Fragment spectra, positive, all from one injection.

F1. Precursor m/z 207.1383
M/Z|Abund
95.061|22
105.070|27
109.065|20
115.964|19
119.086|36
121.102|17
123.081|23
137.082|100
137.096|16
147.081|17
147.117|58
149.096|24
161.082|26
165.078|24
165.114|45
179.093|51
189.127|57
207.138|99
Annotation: The ion is C13H19O2+. tR 12.9 min.
Fragment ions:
  m/z 207.138 C13H19O2+ precursor
  m/z 189.127 C13H17O+ loss of H2O
  m/z 147.117 C11H15+ loss of C2H4O2
  m/z 147.081 C10H11O+ loss of C3H8O
  m/z 137.096 C9H13O+ loss of C4H6O
  m/z 119.086 C9H11+ loss of C4H8O2
  m/z 109.065 C7H9O+ loss of C6H10O
  m/z 105.070 C8H9+

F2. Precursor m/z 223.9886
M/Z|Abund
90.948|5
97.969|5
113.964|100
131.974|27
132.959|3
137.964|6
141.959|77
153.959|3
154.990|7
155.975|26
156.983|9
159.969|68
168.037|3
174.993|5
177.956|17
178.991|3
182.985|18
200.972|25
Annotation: Reads as inorganic or metal-containing ion. tR 13.1 min.

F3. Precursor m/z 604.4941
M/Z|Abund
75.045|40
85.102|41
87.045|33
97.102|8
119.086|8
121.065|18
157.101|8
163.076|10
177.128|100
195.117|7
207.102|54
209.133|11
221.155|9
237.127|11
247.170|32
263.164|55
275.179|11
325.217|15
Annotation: Ranked ion formulas (unconfirmed): C37H66NO5+ (73% of fragment height). The first would be C37H62O5 as [M+NH4]+. Under C37H66NO5+: assigned ions: 325.217 C22H29O2+, 275.179 C21H23+, 263.164 C16H23O3+, 247.170 C16H23O2+, 237.127 C17H17O+, 209.133 C16H17+, 207.102 C12H15O3+, 195.117 C15H15+, 177.128 C12H17O+, 163.076 C10H11O2+, 157.101 C12H13+, 121.065 C8H9O+, 119.086 C9H11+, 97.102 C7H13+, 87.045 C4H7O2+, 85.102 C6H13+, 75.045 C3H7O2+. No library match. tR 12.8 min.

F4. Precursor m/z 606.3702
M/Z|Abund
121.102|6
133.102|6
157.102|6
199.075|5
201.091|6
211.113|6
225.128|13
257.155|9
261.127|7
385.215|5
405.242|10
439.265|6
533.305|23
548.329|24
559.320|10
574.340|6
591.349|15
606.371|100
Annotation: Fragments with one fitting formula: 157.102 C12H13+. No formula scored well. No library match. tR 13.0 min.

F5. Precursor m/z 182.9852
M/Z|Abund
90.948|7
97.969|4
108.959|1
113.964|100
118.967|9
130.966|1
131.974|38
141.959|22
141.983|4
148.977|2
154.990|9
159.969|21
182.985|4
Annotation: Reads as inorganic or metal-containing ion. tR 13.1 min.

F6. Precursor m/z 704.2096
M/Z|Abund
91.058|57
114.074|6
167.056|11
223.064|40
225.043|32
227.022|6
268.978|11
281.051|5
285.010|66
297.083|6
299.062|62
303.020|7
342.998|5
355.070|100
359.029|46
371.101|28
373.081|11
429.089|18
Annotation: Reads as siloxane background ion. tR 12.8 min.

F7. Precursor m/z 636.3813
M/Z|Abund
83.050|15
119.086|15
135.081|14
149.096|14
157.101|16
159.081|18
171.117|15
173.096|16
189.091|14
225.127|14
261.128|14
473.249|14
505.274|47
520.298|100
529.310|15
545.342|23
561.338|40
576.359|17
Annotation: Neutral losses: C2H4O2 to 576.359. Fragments with one fitting formula: 171.117 C13H15+, 157.101 C12H13+, 119.086 C9H11+. Ranked ion formulas (unconfirmed): C38H55NO5P+ (96% of fragment height). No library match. tR 12.8 min.

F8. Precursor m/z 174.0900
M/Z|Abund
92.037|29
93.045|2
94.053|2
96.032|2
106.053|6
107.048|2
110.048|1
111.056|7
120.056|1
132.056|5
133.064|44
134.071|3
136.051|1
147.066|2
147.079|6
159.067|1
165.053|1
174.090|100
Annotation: Neutral losses: HCN to 147.079. Fragments with one fitting formula: 134.071 C7H8N3+, 132.056 C7H6N3+. No formula scored well. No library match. tR 13.0 min.

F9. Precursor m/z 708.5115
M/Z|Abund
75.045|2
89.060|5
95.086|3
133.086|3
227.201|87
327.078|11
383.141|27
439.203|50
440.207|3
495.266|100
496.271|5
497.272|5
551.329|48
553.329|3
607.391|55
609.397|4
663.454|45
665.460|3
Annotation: Neutral losses: C2H7N to 663.454. Ranked ion formulas (unconfirmed): C44H71NO4P+ (78% of fragment height). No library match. tR 13.0 min.

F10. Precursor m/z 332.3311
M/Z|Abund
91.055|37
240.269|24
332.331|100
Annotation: [M]+ of C23H42N: Benzyl-dimethyl-tetradecylammonium, CCCCCCCCCCCCCC[N+](C)(C)Cc1ccccc1, or an isomer much like it. Likely class: Benzene and substituted derivatives. tR 13.0 min.
Fragment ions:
  m/z 332.331 C23H42N+ precursor
  m/z 240.269 C16H34N+ loss of C7H8
  m/z 91.055 C7H7+
Structure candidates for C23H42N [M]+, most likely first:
  Benzyl-dimethyl-tetradecylammonium, CCCCCCCCCCCCCC[N+](C)(C)Cc1ccccc1: 97%
  something else: 3%

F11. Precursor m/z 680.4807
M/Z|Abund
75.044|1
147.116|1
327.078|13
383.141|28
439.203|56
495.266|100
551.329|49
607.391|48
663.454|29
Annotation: Tentatively Tris(2,4-di-tert-butylphenyl)phosphate, CC(C)(C)c1ccc(OP(=O)(Oc2ccc(C(C)(C)C)cc2C(C)(C)C)Oc2ccc(C(C)(C)C)cc2C(C)(C)C)c(C(C)(C)C)c1 (C42H63O4P, [M+NH4]+). Likely class: Organic phosphoric acids and derivatives. tR 13.0 min.
Fragment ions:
  m/z 663.454 C42H64O4P+ loss of NH3
  m/z 607.391 C38H56O4P+ loss of C4H11N
  m/z 551.329 C34H48O4P+
  m/z 495.266 C30H40O4P+
  m/z 439.203 C26H32O4P+
  m/z 383.141 C22H24O4P+
  m/z 327.078 C18H16O4P+
Structure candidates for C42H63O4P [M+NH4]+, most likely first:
  Tris(2,4-di-tert-butylphenyl)phosphate, CC(C)(C)c1ccc(OP(=O)(Oc2ccc(C(C)(C)C)cc2C(C)(C)C)Oc2ccc(C(C)(C)C)cc2C(C)(C)C)c(C(C)(C)C)c1: 53%
  something else: 47%

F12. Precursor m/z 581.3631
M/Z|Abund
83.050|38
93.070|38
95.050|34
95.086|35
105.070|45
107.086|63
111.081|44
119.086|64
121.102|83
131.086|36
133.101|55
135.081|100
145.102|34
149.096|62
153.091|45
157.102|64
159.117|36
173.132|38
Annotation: Tentative composition C39H49O4+. tR 13.1 min.
Fragment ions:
  m/z 173.132 C13H17+
  m/z 159.117 C12H15+
  m/z 157.102 C12H13+
  m/z 153.091 C9H13O2+
  m/z 131.086 C10H11+
  m/z 119.086 C9H11+
  m/z 111.081 C7H11O+
  m/z 107.086 C8H11+
  m/z 105.070 C8H9+
  m/z 95.086 C7H11+
  m/z 95.050 C6H7O+
  m/z 93.070 C7H9+
  m/z 83.050 C5H7O+

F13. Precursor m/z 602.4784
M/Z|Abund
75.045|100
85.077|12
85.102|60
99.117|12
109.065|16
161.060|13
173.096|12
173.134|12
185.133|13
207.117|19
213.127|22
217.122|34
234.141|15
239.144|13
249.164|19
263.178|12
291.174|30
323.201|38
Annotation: Fragments with one fitting formula: 109.065 C7H9O+. No formula scored well. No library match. tR 12.9 min.

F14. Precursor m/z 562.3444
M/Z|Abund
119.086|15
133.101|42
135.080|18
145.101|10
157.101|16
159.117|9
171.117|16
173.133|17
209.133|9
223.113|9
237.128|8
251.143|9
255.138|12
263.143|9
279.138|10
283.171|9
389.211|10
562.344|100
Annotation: Fragments with one fitting formula: 173.133 C13H17+, 171.117 C13H15+, 159.117 C12H15+, 157.101 C12H13+, 119.086 C9H11+. No formula scored well. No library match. tR 13.0 min.

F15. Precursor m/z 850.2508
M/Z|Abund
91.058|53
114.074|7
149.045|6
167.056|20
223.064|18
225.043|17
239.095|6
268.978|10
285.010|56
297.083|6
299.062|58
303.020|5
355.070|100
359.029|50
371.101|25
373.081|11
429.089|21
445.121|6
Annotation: Reads as siloxane background ion. tR 12.8 min.

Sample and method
Source given for the study: Bacillariophyta
MS platform: Q Exactive
Preparation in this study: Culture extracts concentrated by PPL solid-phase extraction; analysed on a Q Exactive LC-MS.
Extract: PPL solid-phase extraction
Data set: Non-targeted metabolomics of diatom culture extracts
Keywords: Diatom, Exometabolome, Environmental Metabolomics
